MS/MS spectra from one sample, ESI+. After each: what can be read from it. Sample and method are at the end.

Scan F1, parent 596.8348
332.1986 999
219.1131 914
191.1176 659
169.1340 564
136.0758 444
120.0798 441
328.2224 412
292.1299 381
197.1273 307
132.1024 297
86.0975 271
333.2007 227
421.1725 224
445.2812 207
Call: Low-mass fragments fit 169.1340 C9H17N2O+, 136.0758 C8H10NO+, 132.1024 C6H14NO2+. RT = 4.8 min

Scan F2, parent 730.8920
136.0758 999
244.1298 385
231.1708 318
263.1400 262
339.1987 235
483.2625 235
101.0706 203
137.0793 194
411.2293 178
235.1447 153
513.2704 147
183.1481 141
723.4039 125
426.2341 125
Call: Low-mass fragments fit 136.0758 C8H10NO+, 101.0706 C4H9N2O+. RT = 4.3 min

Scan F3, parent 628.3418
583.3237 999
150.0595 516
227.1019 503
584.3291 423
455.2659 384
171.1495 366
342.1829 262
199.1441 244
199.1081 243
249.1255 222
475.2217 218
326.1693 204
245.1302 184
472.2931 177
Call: Low-mass fragments fit 171.1495 C9H19N2O+. RT = 4.7 min

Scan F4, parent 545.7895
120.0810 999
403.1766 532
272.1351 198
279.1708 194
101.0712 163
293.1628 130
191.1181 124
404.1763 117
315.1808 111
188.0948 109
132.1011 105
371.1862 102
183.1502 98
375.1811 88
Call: Low-mass fragments fit 120.0810 C8H10N+, 101.0712 C4H9N2O+. RT = 4.4 min

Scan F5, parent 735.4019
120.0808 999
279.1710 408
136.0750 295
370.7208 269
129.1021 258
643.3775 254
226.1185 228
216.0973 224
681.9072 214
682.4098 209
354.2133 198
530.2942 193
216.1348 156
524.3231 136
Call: Low-mass fragments fit 129.1021 C6H13N2O+, 120.0808 C8H10N+. RT = 4.4 min

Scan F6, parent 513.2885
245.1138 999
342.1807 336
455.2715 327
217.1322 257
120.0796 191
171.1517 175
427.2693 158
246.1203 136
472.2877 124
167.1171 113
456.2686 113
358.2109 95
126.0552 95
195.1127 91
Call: Low-mass fragments fit 126.0552 C6H8NO2+. RT = 4.3 min

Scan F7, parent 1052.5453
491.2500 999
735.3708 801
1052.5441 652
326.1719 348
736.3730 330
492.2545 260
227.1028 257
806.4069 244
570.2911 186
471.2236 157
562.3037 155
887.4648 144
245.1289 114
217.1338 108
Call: [M+H]+ of C55H73N9O12; a weak lead is CC(NC(=O)C(NC(=O)C(N)Cc1ccccc1)C(C)C)C(=O)N1CCCC1C(=O)NC(Cc1ccccc1)C(=O)N1CCCC1C(=O)NC(CCC(=O)O)C(=O)NC(C(=O)NC(Cc1ccccc1)C(=O)O)C(C)C or something close to it. Class: Carboxylic acids and derivatives. RT = 5.0 min.
Chance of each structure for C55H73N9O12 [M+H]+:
CC(NC(=O)C(NC(=O)C(N)Cc1ccccc1)C(C)C)C(=O)N1CCCC1C(=O)NC(Cc1ccccc1)C(=O)N1CCCC1C(=O)NC(CCC(=O)O)C(=O)NC(C(=O)NC(Cc1ccccc1)C(=O)O)C(C)C (67%)
none of these (33%)

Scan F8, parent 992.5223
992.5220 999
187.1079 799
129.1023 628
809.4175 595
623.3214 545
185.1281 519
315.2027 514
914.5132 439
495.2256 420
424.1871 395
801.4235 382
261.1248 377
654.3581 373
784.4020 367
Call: Low-mass fragments fit 129.1023 C6H13N2O+. RT = 4.4 min

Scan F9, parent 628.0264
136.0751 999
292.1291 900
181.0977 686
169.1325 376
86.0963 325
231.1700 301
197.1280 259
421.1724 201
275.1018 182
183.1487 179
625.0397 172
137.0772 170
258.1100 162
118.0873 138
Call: Low-mass fragments fit 86.0963 C5H12N+. RT = 4.9 min

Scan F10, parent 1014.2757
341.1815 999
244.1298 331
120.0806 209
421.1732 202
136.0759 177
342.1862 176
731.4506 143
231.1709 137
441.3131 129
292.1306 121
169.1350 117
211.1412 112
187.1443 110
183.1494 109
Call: Low-mass fragments fit 136.0759 C8H10NO+, 120.0806 C8H10N+. RT = 5.1 min

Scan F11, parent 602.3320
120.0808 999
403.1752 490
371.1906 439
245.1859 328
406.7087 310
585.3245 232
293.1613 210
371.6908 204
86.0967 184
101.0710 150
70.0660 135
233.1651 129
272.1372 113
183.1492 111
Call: Low-mass fragments fit 120.0808 C8H10N+, 101.0710 C4H9N2O+, 86.0967 C5H12N+. RT = 4.7 min

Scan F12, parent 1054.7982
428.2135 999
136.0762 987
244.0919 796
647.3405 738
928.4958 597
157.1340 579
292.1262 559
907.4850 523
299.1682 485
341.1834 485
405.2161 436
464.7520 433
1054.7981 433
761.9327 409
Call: Low-mass fragments fit 157.1340 C8H17N2O+, 136.0762 C8H10NO+. RT = 5.1 min

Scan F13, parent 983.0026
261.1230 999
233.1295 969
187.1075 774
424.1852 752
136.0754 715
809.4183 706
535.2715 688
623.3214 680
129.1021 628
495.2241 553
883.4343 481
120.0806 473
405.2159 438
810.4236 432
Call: Low-mass fragments fit 129.1021 C6H13N2O+, 120.0806 C8H10N+. RT = 4.5 min

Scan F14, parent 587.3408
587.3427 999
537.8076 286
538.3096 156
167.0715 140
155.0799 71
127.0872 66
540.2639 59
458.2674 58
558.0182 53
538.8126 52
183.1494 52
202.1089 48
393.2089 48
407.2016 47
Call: Low-mass fragments fit 127.0872 C6H11N2O+. RT = 4.6 min

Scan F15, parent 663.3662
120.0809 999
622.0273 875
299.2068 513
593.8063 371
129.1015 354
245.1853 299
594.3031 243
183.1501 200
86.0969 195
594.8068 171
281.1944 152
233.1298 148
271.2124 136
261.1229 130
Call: Low-mass fragments fit 120.0809 C8H10N+, 86.0969 C5H12N+. RT = 4.6 min

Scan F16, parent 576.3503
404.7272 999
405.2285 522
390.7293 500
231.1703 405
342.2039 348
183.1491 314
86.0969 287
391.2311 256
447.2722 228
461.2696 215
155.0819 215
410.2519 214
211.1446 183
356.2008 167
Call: Best ion formula, uncertain: C28H46N7O6+. This spectrum alone may not be enough to confirm it. RT = 4.6 min

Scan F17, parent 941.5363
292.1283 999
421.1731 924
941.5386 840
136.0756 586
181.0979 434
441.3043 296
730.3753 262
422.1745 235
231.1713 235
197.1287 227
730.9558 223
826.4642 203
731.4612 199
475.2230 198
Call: Low-mass fragments fit 136.0756 C8H10NO+. RT = 4.9 min

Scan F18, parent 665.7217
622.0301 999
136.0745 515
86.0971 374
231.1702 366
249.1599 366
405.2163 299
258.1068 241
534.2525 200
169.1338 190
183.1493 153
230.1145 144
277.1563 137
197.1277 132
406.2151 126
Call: Low-mass fragments fit 169.1338 C9H17N2O+, 86.0971 C5H12N+. RT = 5.0 min

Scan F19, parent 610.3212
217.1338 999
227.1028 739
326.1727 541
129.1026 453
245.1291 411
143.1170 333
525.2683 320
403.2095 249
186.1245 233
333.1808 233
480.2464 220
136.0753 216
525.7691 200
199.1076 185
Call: Low-mass fragments fit 129.1026 C6H13N2O+. RT = 4.2 min

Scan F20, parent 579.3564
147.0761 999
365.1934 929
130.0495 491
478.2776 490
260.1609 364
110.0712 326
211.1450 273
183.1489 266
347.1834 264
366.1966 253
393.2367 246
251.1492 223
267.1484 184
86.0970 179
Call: Low-mass fragments fit 147.0761 C5H11N2O3+, 130.0495 C5H8NO3+, 110.0712 C5H8N3+, 86.0970 C5H12N+. RT = 4.8 min

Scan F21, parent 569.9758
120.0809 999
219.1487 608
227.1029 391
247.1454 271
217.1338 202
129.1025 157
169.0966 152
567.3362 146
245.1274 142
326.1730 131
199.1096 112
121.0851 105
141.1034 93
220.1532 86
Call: Low-mass fragments fit 129.1025 C6H13N2O+, 120.0809 C8H10N+. RT = 4.3 min

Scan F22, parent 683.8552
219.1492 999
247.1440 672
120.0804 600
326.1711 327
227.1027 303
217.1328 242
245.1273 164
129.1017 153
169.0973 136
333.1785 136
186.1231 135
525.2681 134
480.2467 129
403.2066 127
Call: Low-mass fragments fit 169.0973 C8H13N2O2+. RT = 4.5 min

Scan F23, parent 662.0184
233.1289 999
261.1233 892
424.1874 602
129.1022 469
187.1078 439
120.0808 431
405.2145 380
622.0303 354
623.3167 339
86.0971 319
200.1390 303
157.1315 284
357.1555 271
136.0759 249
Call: Low-mass fragments fit 136.0759 C8H10NO+, 129.1022 C6H13N2O+, 120.0808 C8H10N+, 86.0971 C5H12N+. RT = 4.5 min

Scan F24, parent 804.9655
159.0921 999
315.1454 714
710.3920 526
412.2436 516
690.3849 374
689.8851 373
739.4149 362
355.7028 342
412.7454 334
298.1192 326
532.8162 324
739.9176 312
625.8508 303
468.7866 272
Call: Low-mass fragments fit 159.0921 C10H11N2+. RT = 4.7 min

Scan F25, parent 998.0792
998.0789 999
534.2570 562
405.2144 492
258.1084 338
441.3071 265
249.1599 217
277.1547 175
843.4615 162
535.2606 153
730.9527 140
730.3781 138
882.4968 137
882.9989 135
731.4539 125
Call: No confident match or formula. RT = 5.0 min

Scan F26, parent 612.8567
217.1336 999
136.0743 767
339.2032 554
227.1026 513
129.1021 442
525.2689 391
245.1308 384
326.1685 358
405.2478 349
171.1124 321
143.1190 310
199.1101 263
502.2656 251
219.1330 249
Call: Low-mass fragments fit 129.1021 C6H13N2O+. RT = 4.2 min

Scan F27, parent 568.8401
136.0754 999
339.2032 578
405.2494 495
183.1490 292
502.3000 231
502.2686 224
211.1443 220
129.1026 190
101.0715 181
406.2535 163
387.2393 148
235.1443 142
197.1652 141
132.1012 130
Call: Low-mass fragments fit 129.1026 C6H13N2O+, 101.0715 C4H9N2O+. RT = 4.4 min

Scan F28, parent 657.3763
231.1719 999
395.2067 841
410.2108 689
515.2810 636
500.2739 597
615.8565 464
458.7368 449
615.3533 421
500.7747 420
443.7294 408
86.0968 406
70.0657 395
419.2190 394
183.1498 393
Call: Low-mass fragments fit 86.0968 C5H12N+, 70.0657 C4H8N+. RT = 4.5 min

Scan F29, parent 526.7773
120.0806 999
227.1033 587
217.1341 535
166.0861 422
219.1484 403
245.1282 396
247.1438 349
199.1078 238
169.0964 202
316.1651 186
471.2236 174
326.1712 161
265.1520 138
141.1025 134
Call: Low-mass fragments fit 141.1025 C7H13N2O+, 120.0806 C8H10N+. RT = 4.9 min

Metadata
Source given for the study: food fermentation metagenome
Mass spectrometer: maXis
Preparation in this study: Standard ethanol extraction; C18 reversed-phase UHPLC, Bruker maXis Impact, positive polarity data-dependent LC-MS/MS.
Run details: dose: 14 uL injection; extract: ethanol; food description: blueberry yogurt (GMO free Yoplait); method: maXis Impact, C18 RP-UHPLC, positive mode LC-MS/MS; material: Yogurt_fruit_variety_whole_milk
Dataset: GFOP - Food - Plate4 fermented
Repository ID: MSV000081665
